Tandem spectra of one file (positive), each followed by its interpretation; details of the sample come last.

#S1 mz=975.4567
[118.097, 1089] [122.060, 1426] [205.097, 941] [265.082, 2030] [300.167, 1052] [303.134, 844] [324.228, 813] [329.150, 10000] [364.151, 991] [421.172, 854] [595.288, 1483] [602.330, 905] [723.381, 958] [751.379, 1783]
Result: Fragments with one fitting formula: 122.060 C7H8NO+, 118.097 C4H12N3O+. No formula scored well. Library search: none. RT = 3.1 min

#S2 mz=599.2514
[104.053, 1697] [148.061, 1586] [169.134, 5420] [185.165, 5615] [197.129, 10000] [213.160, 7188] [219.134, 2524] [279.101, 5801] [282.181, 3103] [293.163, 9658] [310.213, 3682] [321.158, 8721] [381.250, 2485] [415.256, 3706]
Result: Fragments with one fitting formula: 169.134 C9H17N2O+, 148.061 C5H10NO4+. No formula scored well. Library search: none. RT = 2.9 min

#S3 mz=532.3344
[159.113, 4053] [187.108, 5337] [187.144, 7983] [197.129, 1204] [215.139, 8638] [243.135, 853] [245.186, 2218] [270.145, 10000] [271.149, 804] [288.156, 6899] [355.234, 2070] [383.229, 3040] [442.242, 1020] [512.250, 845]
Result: Tentative composition C24H46N5O8+. Estimated probability 0.86. RT = 3.2 min.
Assigned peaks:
159.113: C7H15N2O2+
187.108: C8H15N2O3+
187.144: C9H19N2O2+
197.129: C10H17N2O2+
215.139: C10H19N2O3+
243.135: C11H19N2O4+
245.186: C12H25N2O3+
270.145: C12H20N3O4+
288.156: C12H22N3O5+
355.234: C17H31N4O4+
383.229: C18H31N4O5+

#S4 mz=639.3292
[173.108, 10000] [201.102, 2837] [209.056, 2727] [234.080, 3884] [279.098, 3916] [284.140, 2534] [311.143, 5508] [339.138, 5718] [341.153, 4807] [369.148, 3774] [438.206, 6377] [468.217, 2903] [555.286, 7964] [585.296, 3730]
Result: Fragments with one fitting formula: 173.108 C11H13N2+. No formula scored well. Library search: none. RT = 2.9 min

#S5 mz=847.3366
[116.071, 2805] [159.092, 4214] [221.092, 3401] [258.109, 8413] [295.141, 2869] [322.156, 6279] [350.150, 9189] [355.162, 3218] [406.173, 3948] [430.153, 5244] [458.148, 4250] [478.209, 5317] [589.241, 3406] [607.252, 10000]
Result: Fragments with one fitting formula: 159.092 C10H11N2+, 116.071 C5H10NO2+. Commonly read as 159.092 (tryptophan immonium), though other structures fit. No formula scored well. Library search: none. RT = 3.2 min

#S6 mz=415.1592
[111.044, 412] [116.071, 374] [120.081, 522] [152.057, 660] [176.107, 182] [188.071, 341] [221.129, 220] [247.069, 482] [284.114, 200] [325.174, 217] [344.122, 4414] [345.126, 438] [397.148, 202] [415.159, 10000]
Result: Tentative composition C18H24N4NaO6+. Estimated probability 0.56. RT = 3.2 min.
Assigned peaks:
111.044: C6H7O2+
116.071: C5H10NO2+
120.081: C8H10N+
176.107: C11H14NO+
188.071: C11H10NO2+
221.129: C12H17N2O2+
247.069: C10H12N2NaO4+
284.114: C13H18NO6+
344.122: C15H19N3NaO5+
397.148: C18H22N4NaO5+
415.159: C18H24N4NaO6+ (precursor)

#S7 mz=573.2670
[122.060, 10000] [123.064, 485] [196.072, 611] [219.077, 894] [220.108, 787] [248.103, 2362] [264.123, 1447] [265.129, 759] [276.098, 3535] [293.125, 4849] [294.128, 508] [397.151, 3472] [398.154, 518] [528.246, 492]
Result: Tentative composition C27H37N6O8+. Another ion of the same compound would help confirm this. Estimated probability 0.65. RT = 3.1 min.
Assigned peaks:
122.060: C7H8NO+
196.072: C8H10N3O3+
219.077: C11H11N2O3+
220.108: C11H14N3O2+
248.103: C12H14N3O3+
264.123: C14H18NO4+
276.098: C13H14N3O4+
293.125: C13H17N4O4+
397.151: C20H21N4O5+
528.246: C26H34N5O7+

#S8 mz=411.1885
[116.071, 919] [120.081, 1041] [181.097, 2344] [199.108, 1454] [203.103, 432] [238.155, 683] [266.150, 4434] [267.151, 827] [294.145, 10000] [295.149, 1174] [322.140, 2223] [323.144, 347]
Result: Tentative composition C18H27N4O7+. Estimated probability 0.56. RT = 2.9 min.
Assigned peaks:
116.071: C5H10NO2+
120.081: C8H10N+
181.097: C9H13N2O2+
199.108: C9H15N2O3+
203.103: C8H15N2O4+
238.155: C12H20N3O2+
266.150: C13H20N3O3+
267.151: C17H19N2O+
294.145: C14H20N3O4+
322.140: C15H20N3O5+

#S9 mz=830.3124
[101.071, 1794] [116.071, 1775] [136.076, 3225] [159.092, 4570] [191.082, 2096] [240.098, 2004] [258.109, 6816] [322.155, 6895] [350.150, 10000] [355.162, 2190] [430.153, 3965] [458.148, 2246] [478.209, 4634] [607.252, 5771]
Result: Fragments with one fitting formula: 159.092 C10H11N2+, 136.076 C8H10NO+, 116.071 C5H10NO2+, 101.071 C4H9N2O+. Commonly read as 159.092 (tryptophan immonium), 136.076 (tyrosine immonium), though other structures fit. No formula scored well. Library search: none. RT = 3.2 min

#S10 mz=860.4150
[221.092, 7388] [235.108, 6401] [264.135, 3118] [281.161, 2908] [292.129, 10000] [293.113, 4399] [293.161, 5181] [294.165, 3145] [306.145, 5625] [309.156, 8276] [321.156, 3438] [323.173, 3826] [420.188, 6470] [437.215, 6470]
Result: No formula scored well. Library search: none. RT = 3.1 min

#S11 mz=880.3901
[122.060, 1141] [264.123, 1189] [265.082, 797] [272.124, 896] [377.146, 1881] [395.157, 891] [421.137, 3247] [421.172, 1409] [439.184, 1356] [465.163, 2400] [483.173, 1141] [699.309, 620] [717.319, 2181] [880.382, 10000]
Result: Fragments with one fitting formula: 122.060 C7H8NO+. No formula scored well. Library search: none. RT = 3.2 min

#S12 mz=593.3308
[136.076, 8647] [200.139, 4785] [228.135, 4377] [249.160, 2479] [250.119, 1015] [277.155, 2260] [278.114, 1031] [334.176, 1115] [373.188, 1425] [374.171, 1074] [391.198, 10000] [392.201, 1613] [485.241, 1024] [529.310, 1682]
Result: Fragments with one fitting formula: 136.076 C8H10NO+. Commonly read as 136.076 (tyrosine immonium), though other structures fit. No formula scored well. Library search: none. RT = 2.9 min

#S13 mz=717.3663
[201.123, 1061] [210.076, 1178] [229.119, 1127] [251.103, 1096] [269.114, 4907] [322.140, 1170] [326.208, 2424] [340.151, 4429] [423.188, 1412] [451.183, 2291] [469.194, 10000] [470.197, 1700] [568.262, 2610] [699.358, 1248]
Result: Tentative composition C31H53N6O13+. Estimated probability 0.72. RT = 3.1 min.
Assigned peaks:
201.123: C9H17N2O3+
210.076: C10H12NO4+
229.119: C10H17N2O4+
251.103: C12H15N2O4+
269.114: C12H17N2O5+
322.140: C15H20N3O5+
326.208: C16H28N3O4+
340.151: C15H22N3O6+
568.262: C25H38N5O10+
699.358: C31H51N6O12+

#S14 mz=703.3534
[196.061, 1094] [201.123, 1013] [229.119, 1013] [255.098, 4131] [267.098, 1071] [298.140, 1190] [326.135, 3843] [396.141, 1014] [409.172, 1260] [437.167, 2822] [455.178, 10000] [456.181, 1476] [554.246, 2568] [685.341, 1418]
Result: Neutral losses: H2O to 685.341. Tentative formulas, best first: C39H51N4O6S+, score 0.11. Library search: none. RT = 3.0 min

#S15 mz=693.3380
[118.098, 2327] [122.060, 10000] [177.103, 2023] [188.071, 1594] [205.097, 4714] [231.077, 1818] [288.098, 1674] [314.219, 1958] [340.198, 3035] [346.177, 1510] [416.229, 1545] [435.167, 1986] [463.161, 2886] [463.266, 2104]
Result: Fragments with one fitting formula: 122.060 C7H8NO+, 118.098 C4H12N3O+. No formula scored well. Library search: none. RT = 2.9 min

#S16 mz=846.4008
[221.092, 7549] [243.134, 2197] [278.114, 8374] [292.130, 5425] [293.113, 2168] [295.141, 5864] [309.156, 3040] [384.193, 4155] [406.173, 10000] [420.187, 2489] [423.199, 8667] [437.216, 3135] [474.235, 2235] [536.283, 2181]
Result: No formula scored well. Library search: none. RT = 3.1 min

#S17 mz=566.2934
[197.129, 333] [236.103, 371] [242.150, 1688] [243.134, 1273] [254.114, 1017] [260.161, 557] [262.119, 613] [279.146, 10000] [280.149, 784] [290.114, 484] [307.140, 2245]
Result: No formula scored well. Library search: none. RT = 3.1 min

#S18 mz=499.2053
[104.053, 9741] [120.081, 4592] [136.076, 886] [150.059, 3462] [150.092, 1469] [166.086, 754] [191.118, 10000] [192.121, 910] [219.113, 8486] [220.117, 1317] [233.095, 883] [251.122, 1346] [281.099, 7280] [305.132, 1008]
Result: Likely formula C22H34N4O5S2 ([M+H]+, ion C22H35N4O5S2+). Estimated probability 0.78. RT = 3.1 min.
Assigned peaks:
104.053: C4H10NS+
120.081: C8H10N+
136.076: C8H10NO+
150.059: C5H12NO2S+
150.092: C9H12NO+
166.086: C9H12NO2+
191.118: C11H15N2O+
219.113: C12H15N2O2+
251.122: C13H19N2OS+
281.099: C10H21N2O3S2+
305.132: C16H21N2O2S+

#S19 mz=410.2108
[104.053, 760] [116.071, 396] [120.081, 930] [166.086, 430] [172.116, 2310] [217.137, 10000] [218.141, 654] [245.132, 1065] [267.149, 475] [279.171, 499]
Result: Likely formula C20H31N3O4S ([M+H]+, ion C20H32N3O4S+). Class: Polypeptides. Estimated probability 0.97. RT = 3.2 min.
Assigned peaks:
104.053: C4H10NS+
120.081: C8H10N+
166.086: C9H12NO2+
172.116: C9H18NS+
217.137: C10H21N2OS+
267.149: C17H19N2O+
279.171: C15H23N2O3+
Chance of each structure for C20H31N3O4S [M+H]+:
Met-Leu-Phe acetate salt, CSCCC(N)C(=O)NC(CC(C)C)C(=O)NC(Cc1ccccc1)C(=O)O: 0.30
Met-Ile-Phe, CCC(C)C(NC(=O)C(N)CCSC)C(=O)NC(Cc1ccccc1)C(=O)O: 0.10
none of these: 0.60

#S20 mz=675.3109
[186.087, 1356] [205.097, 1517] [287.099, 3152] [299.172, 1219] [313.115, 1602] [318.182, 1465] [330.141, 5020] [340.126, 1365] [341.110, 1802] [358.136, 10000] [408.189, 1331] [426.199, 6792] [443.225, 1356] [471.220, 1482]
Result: Tentative composition C30H43N8O10+. Estimated probability 0.56. RT = 3.0 min.
Assigned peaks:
186.087: C7H12N3O3+
205.097: C11H13N2O2+
287.099: C10H15N4O6+
318.182: C17H24N3O3+
330.141: C12H20N5O6+
340.126: C13H18N5O6+
358.136: C13H20N5O7+
426.199: C18H28N5O7+
443.225: C18H31N6O7+
471.220: C19H31N6O8+

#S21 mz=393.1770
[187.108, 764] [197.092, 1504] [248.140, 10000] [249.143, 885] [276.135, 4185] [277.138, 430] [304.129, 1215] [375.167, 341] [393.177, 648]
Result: Tentative composition C18H25N4O6+. Estimated probability 0.77. RT = 3.1 min.
Assigned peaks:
187.108: C8H15N2O3+
197.092: C9H13N2O3+
248.140: C13H18N3O2+
276.135: C14H18N3O3+
304.129: C15H18N3O4+
393.177: C18H25N4O6+ (precursor)

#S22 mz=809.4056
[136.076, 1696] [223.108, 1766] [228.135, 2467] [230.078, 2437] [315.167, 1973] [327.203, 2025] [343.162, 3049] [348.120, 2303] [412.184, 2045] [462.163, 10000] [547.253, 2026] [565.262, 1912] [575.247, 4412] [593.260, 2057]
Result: Fragments with one fitting formula: 136.076 C8H10NO+. Commonly read as 136.076 (tyrosine immonium), though other structures fit. No formula scored well. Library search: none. RT = 3.1 min

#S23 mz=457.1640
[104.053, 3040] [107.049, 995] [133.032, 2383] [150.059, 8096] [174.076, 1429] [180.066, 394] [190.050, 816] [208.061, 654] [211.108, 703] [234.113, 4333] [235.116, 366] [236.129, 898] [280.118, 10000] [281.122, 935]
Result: Fragments with one fitting formula: 174.076 C7H12NO4+, 107.049 C7H7O+. Tentative formulas, best first: C20H29N2O8S+, score 0.22. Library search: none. RT = 3.2 min

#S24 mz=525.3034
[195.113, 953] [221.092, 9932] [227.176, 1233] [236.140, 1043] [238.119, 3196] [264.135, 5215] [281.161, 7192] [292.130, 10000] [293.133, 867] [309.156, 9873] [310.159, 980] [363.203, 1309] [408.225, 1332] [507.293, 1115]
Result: Tentative composition C24H41N6O7+. Estimated probability 0.52. RT = 3.1 min.
Assigned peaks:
195.113: C10H15N2O2+
221.092: C11H13N2O3+
227.176: C12H23N2O2+
236.140: C12H18N3O2+
238.119: C11H16N3O3+
264.135: C13H18N3O3+
281.161: C13H21N4O3+
292.130: C14H18N3O4+
309.156: C14H21N4O4+
363.203: C18H27N4O4+
408.225: C19H30N5O5+
507.293: C24H39N6O6+

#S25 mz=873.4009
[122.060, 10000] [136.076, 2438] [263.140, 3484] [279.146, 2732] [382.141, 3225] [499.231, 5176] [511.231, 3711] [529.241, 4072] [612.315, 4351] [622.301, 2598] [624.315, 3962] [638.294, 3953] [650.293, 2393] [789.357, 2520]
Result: Fragments with one fitting formula: 136.076 C8H10NO+, 122.060 C7H8NO+. Commonly read as 136.076 (tyrosine immonium), though other structures fit. No formula scored well. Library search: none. RT = 3.0 min

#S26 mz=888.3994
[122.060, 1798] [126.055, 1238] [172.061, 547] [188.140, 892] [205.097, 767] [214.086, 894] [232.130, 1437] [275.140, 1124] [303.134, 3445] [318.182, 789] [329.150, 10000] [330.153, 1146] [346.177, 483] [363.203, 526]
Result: Fragments with one fitting formula: 126.055 C6H8NO2+, 122.060 C7H8NO+. No formula scored well. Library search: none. RT = 2.9 min

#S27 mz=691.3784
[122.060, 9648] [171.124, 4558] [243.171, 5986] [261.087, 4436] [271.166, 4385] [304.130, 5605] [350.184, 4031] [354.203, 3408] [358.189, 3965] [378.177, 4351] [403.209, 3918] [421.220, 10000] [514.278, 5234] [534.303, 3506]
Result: Fragments with one fitting formula: 171.124 C7H15N4O+, 122.060 C7H8NO+. No formula scored well. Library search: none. RT = 3.1 min

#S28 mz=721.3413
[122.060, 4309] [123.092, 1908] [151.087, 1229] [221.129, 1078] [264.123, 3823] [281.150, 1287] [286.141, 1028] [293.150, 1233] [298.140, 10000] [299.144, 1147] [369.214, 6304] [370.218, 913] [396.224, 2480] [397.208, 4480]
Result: Fragments with one fitting formula: 151.087 C8H11N2O+, 123.092 C7H11N2+, 122.060 C7H8NO+. Tentative formulas, best first: C33H49N6O12+, score 0.09. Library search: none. RT = 3.3 min

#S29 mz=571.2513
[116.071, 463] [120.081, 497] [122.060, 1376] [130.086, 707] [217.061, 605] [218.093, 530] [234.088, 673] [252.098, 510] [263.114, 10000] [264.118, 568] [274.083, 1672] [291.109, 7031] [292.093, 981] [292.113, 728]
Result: Tentative composition C27H35N6O8+. Estimated probability 0.56. RT = 3.3 min.
Assigned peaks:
116.071: C5H10NO2+
120.081: C8H10N+
122.060: C7H8NO+
130.086: C6H12NO2+
217.061: C11H9N2O3+
218.093: C11H12N3O2+
234.088: C11H12N3O3+
252.098: C11H14N3O4+
263.114: C12H15N4O3+
274.083: C13H12N3O4+
291.109: C13H15N4O4+
292.093: C13H14N3O5+

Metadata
Organism or sample type: Tumebacillus sp. BK434
Instrument: Q Exactive
Extract: methanol-water (1:1)
Material: culture supernatant
Method: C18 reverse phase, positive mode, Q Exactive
Strain: Tumebacillus sp. BK434
Medium: R2A
Project: Populus trees 153 microbial isolates
Tags: Populus tree, Plant-microbiome
